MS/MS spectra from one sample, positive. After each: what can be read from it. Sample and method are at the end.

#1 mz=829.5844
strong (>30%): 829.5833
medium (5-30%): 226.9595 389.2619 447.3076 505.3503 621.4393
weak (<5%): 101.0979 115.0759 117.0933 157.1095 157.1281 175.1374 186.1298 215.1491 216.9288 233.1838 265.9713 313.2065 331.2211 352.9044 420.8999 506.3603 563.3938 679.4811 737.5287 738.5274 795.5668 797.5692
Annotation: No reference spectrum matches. No confident formula. Neutral losses: C3H9NO2 to 738.5274. Small ions: 101.0979 C6H13O+. Retention time: 10.1 min.

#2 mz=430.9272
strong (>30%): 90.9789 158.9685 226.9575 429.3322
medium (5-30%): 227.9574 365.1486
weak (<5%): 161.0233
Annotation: Likely inorganic or metal-containing ion. Retention time: 10.4 min.

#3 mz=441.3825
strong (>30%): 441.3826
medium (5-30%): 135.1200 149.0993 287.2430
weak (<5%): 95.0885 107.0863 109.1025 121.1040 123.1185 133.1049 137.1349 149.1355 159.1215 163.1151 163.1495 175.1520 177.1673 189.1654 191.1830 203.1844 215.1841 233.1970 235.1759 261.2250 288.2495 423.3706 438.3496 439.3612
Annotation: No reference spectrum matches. No confident formula. Neutral losses: H2O to 423.3706. Small ions: 163.1495 C12H19+, 123.1185 C9H15+, 109.1025 C8H13+, 107.0863 C8H11+. Retention time: 8.9 min.

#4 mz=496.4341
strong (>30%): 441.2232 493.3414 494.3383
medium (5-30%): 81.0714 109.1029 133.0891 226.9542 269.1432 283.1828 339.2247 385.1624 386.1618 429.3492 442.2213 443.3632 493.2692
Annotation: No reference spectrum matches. No confident formula. Small ions: 109.1029 C8H13+, 81.0714 C6H9+. Retention time: 8.1 min.

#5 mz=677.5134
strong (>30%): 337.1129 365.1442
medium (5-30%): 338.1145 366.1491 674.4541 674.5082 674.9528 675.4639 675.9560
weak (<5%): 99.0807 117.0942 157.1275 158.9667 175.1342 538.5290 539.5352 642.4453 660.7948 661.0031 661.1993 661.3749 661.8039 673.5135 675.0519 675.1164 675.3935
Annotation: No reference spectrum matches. Formula candidates: C37H74O8P+ 0.22. Retention time: 9.0 min.

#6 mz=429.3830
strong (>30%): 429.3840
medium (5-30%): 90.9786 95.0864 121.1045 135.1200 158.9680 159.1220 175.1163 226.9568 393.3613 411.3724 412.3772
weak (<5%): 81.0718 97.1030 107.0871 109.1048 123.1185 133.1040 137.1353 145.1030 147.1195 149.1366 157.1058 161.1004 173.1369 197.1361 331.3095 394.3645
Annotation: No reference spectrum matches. No confident formula. Neutral losses: H2O to 411.3724, 2 H2O to 393.3613. Small ions: 123.1185 C9H15+, 107.0871 C8H11+, 97.1030 C7H13+, 95.0864 C7H11+, 81.0718 C6H9+. Retention time: 9.4 min.

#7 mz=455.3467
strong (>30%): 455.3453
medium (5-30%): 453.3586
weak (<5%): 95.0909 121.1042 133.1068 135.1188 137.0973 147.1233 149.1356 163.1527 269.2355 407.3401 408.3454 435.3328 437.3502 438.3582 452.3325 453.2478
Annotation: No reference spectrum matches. No confident formula. Neutral losses: CH4S to 407.3401. Small ions: 147.1233 C5H15N4O+, 135.1188 C10H15+. Retention time: 8.4 min.

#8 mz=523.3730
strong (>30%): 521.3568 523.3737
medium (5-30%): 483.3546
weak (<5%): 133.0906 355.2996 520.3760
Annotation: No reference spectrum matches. Formula candidates: C29H51N2O6+ 0.09. Retention time: 8.6 min.

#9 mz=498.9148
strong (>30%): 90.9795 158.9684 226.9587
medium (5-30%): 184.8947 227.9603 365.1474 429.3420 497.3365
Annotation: Likely inorganic or metal-containing ion. Retention time: 10.1 min.

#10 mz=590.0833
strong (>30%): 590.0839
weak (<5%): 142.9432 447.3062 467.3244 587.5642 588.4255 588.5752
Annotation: Likely inorganic or metal-containing ion. A better scan would help confirm this. Retention time: 10.2 min.

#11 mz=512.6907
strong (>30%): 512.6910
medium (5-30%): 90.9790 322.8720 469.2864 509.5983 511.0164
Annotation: Likely inorganic or metal-containing ion. A better scan would help confirm this. Retention time: 9.4 min.

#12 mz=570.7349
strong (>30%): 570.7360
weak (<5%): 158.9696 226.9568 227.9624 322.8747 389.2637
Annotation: Likely inorganic or metal-containing ion. A better scan would help confirm this. Retention time: 10.0 min.

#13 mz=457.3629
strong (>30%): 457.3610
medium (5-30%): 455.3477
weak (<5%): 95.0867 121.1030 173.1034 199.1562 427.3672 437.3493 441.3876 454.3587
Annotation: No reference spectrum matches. No confident formula. Small ions: 121.1030 C9H13+, 95.0867 C7H11+. Retention time: 8.3 min.

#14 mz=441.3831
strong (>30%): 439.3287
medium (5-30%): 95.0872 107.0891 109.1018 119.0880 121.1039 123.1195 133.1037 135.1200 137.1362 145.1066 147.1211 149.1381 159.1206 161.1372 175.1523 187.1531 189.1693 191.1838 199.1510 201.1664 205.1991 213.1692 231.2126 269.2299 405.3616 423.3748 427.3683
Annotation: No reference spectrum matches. No confident formula. Neutral losses: H2O to 423.3748, 2 H2O to 405.3616. Small ions: 149.1381 C5H17N4O+, 109.1018 C8H13+, 95.0872 C7H11+. Retention time: 8.3 min.

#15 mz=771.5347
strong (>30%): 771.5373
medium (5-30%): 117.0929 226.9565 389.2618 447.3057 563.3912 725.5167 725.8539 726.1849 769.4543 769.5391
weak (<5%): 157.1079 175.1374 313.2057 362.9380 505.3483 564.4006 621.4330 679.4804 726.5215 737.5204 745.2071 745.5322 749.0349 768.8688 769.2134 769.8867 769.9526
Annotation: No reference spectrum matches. No confident formula. Small ions: 117.0929 C6H13O2+. Retention time: 9.7 min.

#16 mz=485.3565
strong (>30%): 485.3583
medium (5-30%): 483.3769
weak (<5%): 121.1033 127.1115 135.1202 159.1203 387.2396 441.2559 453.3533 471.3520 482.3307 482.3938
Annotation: Tentative composition C29H50NaO4+. This ion alone may not settle the call. Retention time: 8.2 min.

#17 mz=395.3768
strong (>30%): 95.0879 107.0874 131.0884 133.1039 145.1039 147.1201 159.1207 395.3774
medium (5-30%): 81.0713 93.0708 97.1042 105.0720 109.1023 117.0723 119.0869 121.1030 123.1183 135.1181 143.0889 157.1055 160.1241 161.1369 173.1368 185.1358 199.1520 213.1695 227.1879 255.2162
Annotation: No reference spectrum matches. No confident formula. Small ions: 135.1181 C10H15+, 123.1183 C9H15+, 121.1030 C9H13+, 109.1023 C8H13+, 107.0874 C8H11+, 93.0708 C7H9+, 81.0713 C6H9+. Retention time: 9.2 min.

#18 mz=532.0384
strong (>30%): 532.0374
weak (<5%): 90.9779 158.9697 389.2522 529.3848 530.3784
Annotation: Likely inorganic or metal-containing ion. A better scan would help confirm this. Retention time: 9.6 min.

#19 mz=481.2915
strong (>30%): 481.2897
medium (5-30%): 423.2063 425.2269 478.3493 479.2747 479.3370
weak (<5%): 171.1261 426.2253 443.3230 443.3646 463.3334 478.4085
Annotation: Tentative composition C32H37N2O2+. A better scan would help confirm this. Retention time: 8.2 min.

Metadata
Source: Homo sapiens
Instrument: impact
Material: Urine
Method: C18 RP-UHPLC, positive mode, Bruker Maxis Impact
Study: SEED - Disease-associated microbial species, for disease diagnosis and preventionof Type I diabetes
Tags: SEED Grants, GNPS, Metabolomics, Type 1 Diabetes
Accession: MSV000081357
